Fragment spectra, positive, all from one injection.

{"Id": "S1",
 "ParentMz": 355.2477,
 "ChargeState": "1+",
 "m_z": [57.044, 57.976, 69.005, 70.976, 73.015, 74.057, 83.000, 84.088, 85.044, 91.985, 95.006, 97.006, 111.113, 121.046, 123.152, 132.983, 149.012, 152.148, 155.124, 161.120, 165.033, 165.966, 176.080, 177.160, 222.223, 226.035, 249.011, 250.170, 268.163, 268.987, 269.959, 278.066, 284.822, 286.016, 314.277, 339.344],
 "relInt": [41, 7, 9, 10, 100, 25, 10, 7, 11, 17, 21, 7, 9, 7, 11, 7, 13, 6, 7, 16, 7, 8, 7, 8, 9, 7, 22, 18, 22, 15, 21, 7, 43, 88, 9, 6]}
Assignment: Best ion formula, uncertain: C20H35O5+. This ion alone may not settle the call. Much of the strong signal is not assigned to this ion. Elutes at 38.5 min.

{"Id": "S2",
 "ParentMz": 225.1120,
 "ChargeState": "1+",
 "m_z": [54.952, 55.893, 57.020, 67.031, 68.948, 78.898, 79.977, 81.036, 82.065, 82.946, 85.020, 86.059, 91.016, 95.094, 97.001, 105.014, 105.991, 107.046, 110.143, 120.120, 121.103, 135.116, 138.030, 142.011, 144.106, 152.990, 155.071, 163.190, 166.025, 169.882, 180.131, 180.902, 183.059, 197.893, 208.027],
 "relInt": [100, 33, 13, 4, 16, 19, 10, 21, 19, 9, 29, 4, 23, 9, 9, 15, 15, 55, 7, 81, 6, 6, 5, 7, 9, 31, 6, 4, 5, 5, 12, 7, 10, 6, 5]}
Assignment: Composition C12H17O4+; not identified further. A better scan would help confirm this. Much of the strong signal is not assigned to this ion. Elutes at 38.5 min.

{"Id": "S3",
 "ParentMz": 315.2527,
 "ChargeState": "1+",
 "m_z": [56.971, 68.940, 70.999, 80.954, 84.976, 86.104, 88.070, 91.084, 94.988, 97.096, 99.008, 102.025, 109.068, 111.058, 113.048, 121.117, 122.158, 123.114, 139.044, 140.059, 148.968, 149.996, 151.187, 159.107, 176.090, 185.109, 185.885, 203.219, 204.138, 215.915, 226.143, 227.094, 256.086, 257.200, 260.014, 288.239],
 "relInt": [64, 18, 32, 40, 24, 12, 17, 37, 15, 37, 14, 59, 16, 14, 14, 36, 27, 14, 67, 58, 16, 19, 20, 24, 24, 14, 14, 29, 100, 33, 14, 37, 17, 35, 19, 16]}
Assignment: Best ion formula, uncertain: C18H35O4+. A better scan would help confirm this. Much of the strong signal is not assigned to this ion. Elutes at 38.5 min.

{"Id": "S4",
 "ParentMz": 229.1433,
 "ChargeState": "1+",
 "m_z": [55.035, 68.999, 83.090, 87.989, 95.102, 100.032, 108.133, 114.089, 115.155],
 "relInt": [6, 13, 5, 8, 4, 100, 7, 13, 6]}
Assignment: Best ion formula, uncertain: C12H21O4+. This ion alone may not settle the call. Elutes at 38.5 min.

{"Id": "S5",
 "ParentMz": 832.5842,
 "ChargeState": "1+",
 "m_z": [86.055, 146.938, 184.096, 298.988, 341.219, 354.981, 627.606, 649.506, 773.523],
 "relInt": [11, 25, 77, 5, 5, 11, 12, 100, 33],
 "ann": ["", "", "C9H14NO3+", "", "", "", "C43H79O2+", "C42H67NO4+•", ""]}
Assignment: Tentatively the lipid PC 40:7 (C48H82NO8P, [M+H]+). A better scan would help confirm this. Elutes at 38.5 min.

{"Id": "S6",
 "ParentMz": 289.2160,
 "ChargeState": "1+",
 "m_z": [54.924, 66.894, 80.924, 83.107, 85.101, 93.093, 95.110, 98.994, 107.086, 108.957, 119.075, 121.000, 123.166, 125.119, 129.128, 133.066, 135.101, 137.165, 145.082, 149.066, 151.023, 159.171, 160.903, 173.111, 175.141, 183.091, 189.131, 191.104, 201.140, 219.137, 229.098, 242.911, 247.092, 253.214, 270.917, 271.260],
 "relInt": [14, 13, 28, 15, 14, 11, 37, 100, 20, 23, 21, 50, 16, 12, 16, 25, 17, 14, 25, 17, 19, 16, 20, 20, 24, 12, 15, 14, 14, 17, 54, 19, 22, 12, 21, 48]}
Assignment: Best ion formula, uncertain: C19H29O2+. Much of the strong signal is not assigned to this ion. Elutes at 38.5 min.

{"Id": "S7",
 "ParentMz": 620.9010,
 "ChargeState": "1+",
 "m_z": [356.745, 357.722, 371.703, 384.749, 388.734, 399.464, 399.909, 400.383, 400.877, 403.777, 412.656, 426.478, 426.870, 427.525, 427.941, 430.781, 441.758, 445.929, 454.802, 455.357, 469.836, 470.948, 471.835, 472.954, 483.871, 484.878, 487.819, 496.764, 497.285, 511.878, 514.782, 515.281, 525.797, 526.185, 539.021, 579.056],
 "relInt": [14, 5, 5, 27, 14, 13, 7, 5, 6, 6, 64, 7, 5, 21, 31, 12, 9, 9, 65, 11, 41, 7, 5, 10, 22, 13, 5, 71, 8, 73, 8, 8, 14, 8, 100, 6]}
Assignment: Reads as inorganic or metal-containing ion. Elutes at 38.5 min.

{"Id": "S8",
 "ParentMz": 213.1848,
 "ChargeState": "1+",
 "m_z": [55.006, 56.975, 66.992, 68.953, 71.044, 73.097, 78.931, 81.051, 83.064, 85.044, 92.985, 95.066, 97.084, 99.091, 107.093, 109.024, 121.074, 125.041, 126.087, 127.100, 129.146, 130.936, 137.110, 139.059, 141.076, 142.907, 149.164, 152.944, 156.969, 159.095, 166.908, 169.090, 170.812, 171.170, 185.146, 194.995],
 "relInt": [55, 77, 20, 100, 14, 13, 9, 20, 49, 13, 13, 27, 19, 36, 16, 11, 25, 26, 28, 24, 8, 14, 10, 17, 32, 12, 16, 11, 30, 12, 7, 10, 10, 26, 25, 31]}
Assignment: Best ion formula, uncertain: C13H25O2+. Much of the strong signal is not assigned to this ion. Elutes at 38.5 min.

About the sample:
Organism or sample type: Homo sapiens
Mass spectrometer: Orbitrap Eclipse
Material: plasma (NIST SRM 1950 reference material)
Method: MS/MS in quadrupole linear ion trap
Data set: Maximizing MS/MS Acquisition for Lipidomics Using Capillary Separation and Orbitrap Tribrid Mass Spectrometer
Tags: lipidomics, nanoLC, tribrid instrument
